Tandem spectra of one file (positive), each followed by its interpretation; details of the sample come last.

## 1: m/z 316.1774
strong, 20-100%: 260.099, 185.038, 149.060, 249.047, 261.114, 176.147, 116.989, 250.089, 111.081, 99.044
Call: Best ion formula, uncertain: C15H26NO6+. The call may need more than this one scan. Much of the strong signal is not assigned to this ion. RT 3.7 min.

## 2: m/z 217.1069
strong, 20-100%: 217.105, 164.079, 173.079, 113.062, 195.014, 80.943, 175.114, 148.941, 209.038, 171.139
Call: Best ion formula, uncertain: C10H17O5+. This ion alone may not settle the call. Much of the strong signal is not assigned to this ion. RT 4.8 min.

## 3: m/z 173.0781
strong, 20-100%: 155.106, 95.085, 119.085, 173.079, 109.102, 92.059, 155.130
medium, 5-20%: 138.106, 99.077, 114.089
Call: Losses from the precursor: C2H2O3 to 99.077. RT 3.9 min.

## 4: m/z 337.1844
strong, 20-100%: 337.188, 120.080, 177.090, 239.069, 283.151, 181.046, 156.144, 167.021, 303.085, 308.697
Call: Losses from the precursor: 3 H2O to 283.151. RT 2.9 min.

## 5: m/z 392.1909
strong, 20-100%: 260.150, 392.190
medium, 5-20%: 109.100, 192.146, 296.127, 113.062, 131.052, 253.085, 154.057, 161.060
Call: Best ion formula, uncertain: C17H30NO9+. The call may need more than this one scan. Much of the strong signal is not assigned to this ion. RT 3.0 min.

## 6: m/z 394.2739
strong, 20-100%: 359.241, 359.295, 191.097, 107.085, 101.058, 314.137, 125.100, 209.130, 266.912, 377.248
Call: Losses from the precursor: NH3 to 377.248. RT 4.1 min.

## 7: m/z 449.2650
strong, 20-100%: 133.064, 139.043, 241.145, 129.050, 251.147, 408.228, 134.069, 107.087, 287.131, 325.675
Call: By mass alone: 107.087 C8H11+. RT 4.7 min.

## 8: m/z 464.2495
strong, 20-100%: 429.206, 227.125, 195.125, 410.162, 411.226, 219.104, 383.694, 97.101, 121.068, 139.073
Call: By mass alone: 97.101 C7H13+. RT 3.9 min.

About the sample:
Species: Homo sapiens
MS platform: maXis
This injection: treatment: common beauty products applied; material: skin swab, Foot; method: C18 positive ESI, maXis Q-TOF; clinical group: healthy; time: week 5.5
Data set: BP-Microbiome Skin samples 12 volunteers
